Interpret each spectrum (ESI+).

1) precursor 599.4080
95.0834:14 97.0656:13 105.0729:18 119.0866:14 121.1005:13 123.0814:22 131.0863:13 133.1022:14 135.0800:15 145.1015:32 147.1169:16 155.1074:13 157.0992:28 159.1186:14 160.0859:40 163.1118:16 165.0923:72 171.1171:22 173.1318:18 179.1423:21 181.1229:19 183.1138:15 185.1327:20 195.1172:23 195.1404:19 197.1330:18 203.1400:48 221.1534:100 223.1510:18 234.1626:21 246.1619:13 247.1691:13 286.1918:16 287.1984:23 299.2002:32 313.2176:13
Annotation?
Fragments with one fitting formula: 171.1171 C13H15+, 163.1118 C11H15O+, 155.1074 C9H15O2+, 147.1169 C11H15+, 145.1015 C11H13+, 131.0863 C10H11+, 121.1005 C9H13+, 97.0656 C6H9O+. No confident formula. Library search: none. Observed at 770 s.

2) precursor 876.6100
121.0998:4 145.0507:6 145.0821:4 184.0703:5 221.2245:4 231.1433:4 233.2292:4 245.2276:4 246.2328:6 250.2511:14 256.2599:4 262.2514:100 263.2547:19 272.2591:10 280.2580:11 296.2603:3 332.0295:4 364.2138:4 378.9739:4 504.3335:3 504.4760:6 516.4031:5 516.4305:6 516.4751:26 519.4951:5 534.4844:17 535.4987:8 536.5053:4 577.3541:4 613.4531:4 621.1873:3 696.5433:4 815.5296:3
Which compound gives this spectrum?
The ion is C46H86NO14+. A better scan would help confirm this. Observed at 772 s.

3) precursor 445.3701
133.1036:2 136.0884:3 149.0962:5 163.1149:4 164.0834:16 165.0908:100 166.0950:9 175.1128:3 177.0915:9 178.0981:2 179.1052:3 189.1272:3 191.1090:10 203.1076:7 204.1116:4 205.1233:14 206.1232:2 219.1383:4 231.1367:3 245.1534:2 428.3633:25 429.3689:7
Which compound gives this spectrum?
Ion C29H49O3+, likely [M+H]+ of C29H48O3; structure open. Class: Prenol lipids. (p = 0.85). Observed at 778 s.
Possible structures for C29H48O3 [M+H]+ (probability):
Cc1c(C)c2c(c(C)c1O)CC(=O)C(C)(CCCC(C)CCCC(C)CCCC(C)C)O2, p=0.17
Cc1c(C)c2c(c(C)c1O)CCC(C)(CCCC(C)CCCC(C)CCCC1(C)CO1)O2 (in silico), p=0.06
something else, p=0.77
Annotated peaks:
428.3633: C29H48O2+•
219.1383: C14H19O2+
205.1233: C13H17O2+
203.1076: C13H15O2+
177.0915: C11H13O2+
165.0908: C10H13O2+
164.0834: C10H12O2+•
149.0962: C10H13O+

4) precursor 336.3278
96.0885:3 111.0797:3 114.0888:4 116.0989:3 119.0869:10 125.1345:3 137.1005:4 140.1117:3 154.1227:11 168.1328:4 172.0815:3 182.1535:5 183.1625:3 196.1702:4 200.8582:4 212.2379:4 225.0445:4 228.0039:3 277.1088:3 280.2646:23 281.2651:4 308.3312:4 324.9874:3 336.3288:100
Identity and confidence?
Precursor loses CO to 308.3312, C4H8 to 280.2646. Fragments with one fitting formula: 154.1227 C9H16NO+. No confident formula. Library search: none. Observed at 793 s.

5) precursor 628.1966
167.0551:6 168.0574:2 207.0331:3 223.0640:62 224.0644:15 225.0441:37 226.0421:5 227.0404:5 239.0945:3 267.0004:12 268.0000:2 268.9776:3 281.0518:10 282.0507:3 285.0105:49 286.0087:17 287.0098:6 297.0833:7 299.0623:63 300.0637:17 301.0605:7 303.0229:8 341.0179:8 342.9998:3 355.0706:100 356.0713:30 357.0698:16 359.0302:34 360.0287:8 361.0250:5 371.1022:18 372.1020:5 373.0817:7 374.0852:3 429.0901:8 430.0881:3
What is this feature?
Reads as siloxane background ion. (p = 0.95). Observed at 793 s.

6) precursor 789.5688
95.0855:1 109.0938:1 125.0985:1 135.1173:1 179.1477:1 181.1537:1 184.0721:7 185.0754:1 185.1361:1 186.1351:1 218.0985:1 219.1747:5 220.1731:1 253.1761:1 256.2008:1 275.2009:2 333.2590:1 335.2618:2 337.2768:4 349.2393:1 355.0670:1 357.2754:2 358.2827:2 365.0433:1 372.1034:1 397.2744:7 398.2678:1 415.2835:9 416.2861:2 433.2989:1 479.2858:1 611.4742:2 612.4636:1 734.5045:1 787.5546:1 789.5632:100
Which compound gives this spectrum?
Fragments with one fitting formula: 135.1173 C10H15+, 95.0855 C7H11+. No confident formula. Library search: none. Observed at 795 s.

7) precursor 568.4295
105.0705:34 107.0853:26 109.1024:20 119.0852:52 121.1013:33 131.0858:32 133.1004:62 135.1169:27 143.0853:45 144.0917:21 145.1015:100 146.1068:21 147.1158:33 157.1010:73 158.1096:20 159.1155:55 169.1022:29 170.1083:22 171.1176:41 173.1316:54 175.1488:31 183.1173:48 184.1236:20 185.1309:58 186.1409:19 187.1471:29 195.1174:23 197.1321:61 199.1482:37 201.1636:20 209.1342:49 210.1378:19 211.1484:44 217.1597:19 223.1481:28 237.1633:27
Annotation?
Fragments with one fitting formula: 171.1176 C13H15+, 169.1022 C13H13+, 157.1010 C12H13+, 145.1015 C11H13+, 143.0853 C11H11+, 135.1169 C10H15+, 131.0858 C10H11+, 121.1013 C9H13+, 119.0852 C9H11+, 107.0853 C8H11+, 105.0705 C8H9+. No confident formula. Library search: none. Observed at 818 s.

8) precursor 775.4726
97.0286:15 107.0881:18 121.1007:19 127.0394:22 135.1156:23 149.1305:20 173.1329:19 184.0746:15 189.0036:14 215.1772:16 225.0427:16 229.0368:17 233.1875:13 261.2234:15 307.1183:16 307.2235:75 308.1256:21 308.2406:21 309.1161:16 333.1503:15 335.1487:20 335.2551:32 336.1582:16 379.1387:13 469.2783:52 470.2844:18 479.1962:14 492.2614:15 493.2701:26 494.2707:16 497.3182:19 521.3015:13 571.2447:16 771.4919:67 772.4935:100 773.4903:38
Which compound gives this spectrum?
Fragments with one fitting formula: 173.1329 C13H17+, 127.0394 C6H7O3+, 121.1007 C9H13+, 97.0286 C5H5O2+. No confident formula. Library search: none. Observed at 829 s.

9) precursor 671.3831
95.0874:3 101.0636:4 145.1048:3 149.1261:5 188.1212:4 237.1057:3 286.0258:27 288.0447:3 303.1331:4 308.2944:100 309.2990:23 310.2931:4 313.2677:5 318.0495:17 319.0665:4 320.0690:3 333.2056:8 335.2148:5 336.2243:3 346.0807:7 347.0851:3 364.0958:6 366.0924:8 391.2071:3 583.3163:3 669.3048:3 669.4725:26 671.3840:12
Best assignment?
Ion C38H56ClN2O6+, likely [M+H]+ of C38H55ClN2O6; structure open. (p = 0.76). Observed at 829 s.
Possible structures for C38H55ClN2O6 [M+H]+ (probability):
CCCCCCCCC=CCCCCCCCC(=O)NCCOCc1nc(C)c(C(=O)OC)c(-c2ccccc2Cl)c1C(=O)OCC (in silico), p=0.22
something else, p=0.78
Annotated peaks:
671.3840: precursor
335.2148: C21H32ClO+
333.2056: C20H29O4+
308.2944: C20H38NO+
286.0258: C15H9ClNO3+

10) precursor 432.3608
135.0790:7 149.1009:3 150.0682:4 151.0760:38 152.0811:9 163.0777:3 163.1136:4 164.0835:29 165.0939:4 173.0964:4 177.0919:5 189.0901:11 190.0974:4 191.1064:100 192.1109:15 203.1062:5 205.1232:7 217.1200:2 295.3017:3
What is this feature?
Fragments with one fitting formula: 151.0760 C9H11O2+. Tentative formulas, best first: C26H46N3O2+ 0.11. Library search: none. Observed at 833 s.

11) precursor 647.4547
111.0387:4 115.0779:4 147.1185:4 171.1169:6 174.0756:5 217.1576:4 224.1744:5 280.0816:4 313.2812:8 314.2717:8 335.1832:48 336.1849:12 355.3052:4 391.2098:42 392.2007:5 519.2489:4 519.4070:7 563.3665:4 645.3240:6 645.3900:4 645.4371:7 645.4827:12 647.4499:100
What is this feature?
Best ion formula, uncertain: C36H64NaO8+. (p = 0.60). Observed at 834 s.
Annotated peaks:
647.4499: precursor
519.4070: C32H55O5+
391.2098: C20H32NaO6+
335.1832: C17H28NaO5+
171.1169: C13H15+

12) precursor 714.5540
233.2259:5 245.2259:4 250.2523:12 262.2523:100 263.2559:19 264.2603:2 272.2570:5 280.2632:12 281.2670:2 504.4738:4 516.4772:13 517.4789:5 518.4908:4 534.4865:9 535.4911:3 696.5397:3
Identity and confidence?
Ion C40H76NO9+, likely [M+H]+ of C40H75NO9; structure open. Class: Sphingolipids. (p = 0.99). Observed at 845 s.
Annotated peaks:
534.4865: C34H64NO3+
516.4772: C34H62NO2+
280.2632: C18H34NO+
262.2523: C18H32N+
250.2523: C17H32N+
245.2259: C18H29+
233.2259: C17H29+

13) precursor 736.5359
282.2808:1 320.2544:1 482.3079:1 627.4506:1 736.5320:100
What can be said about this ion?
Best ion formula, uncertain: C40H75NNaO9+. A better scan would help confirm this. (p = 0.70). Observed at 845 s.
Annotated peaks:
736.5320: precursor
482.3079: C24H45NNaO7+
282.2808: C18H36NO+

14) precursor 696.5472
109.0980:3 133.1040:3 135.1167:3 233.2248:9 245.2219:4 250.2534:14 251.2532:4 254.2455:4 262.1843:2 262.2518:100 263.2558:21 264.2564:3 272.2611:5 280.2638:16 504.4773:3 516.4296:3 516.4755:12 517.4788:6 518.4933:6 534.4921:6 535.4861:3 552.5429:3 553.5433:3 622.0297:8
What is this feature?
The ion is C40H74NO8+. A better scan would help confirm this. Observed at 846 s.

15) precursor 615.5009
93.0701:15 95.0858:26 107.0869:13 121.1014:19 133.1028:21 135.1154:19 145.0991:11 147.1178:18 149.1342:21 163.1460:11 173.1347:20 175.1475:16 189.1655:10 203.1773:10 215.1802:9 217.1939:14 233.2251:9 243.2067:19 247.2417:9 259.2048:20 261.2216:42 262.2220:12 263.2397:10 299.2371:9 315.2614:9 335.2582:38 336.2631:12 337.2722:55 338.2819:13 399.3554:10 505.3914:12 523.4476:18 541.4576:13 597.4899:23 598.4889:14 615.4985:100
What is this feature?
The ion is C39H67O5+. A better scan would help confirm this. Observed at 846 s.

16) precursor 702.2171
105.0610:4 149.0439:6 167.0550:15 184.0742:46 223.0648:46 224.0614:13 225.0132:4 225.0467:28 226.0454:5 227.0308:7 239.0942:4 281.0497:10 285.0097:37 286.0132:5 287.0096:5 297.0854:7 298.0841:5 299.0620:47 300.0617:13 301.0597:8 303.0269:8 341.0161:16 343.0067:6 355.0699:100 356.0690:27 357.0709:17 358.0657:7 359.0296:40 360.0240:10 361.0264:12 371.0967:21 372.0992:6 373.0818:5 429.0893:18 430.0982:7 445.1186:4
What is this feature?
Reads as siloxane background ion. (p = 0.95). Observed at 864 s.

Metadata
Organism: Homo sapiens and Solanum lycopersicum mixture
MS platform: maXis
Material: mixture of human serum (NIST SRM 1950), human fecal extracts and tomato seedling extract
Serum percent: 0
Extract: 70/30 methanol/water, SPE Oasis HLB
Study: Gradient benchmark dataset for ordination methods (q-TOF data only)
